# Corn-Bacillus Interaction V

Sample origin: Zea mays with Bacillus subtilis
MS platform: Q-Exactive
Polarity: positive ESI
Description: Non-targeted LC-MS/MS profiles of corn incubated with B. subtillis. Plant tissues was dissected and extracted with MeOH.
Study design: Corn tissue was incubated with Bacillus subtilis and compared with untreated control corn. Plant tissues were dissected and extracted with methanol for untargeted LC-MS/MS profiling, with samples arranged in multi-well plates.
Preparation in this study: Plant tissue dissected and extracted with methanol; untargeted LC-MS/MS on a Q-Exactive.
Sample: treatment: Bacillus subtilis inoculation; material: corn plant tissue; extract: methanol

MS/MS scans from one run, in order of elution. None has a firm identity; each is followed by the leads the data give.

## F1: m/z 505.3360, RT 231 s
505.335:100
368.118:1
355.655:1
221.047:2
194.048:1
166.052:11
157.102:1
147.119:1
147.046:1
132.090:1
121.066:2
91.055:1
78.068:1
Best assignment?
Ion formula probably C24H50NaO9+. Another ion of the same compound would help confirm this.

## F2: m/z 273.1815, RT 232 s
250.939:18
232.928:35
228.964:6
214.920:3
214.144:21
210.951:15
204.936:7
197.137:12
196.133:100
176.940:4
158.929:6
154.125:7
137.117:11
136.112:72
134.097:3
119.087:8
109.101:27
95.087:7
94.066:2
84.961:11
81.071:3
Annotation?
Assigned ions: 214.144 C11H20NO3+, 196.133 C11H18NO2+, 136.112 C9H14N+, 109.101 C8H13+. Ion C13H25N2O4+, likely [M+NH4]+ of C13H21NO4; structure open.

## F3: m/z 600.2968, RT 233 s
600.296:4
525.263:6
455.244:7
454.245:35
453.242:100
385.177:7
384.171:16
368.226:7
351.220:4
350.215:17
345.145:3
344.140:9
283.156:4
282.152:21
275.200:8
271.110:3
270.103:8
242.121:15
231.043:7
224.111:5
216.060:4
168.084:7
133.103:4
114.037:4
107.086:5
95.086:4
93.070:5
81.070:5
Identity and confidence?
Ion formula probably C28H46N3O9S+. Another ion of the same compound would help confirm this.

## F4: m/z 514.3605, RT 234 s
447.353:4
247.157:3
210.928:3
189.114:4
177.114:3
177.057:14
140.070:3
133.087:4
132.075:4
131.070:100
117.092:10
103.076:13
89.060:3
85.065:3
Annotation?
Fragment formulas: 131.070 C6H11O3+, 103.076 C5H11O2+. Ion formula probably C24H52NO10+.
Candidates for C24H48O10 [M+NH4]+, with the chance of each: CCCCCCOCCOCCOCCOCCOCCOCCOCCOCCC(=O)OC 0.11; other 0.89

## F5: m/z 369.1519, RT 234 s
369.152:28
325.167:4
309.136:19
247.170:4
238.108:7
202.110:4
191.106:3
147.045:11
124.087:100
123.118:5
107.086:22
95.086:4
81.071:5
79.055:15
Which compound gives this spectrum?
Composition C16H26NaO8+; not identified further. This scan alone may not settle the call.

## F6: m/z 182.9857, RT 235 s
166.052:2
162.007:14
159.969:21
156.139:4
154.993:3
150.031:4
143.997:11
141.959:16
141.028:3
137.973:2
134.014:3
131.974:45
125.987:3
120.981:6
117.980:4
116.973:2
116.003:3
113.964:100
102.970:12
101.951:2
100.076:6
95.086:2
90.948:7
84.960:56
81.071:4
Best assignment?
Reads as inorganic or metal-containing ion.

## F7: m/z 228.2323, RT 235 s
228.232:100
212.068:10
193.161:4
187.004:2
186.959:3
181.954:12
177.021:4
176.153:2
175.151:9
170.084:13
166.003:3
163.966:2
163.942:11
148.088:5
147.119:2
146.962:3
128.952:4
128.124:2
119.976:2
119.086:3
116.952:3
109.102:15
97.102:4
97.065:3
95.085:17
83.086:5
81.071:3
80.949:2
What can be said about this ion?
Composition C14H30NO+; not identified further. This scan alone may not settle the call.

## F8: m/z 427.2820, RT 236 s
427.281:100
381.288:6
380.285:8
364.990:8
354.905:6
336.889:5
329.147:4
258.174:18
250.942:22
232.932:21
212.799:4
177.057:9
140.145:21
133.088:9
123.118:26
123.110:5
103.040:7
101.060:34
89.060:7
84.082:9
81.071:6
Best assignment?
Small ions: 89.060 C4H9O2+, 84.082 C5H10N+, 81.071 C6H9+. Commonly read as 89.060 (polyethylene glycol unit), 84.082 (lysine or pipecolate immonium), though other structures fit.
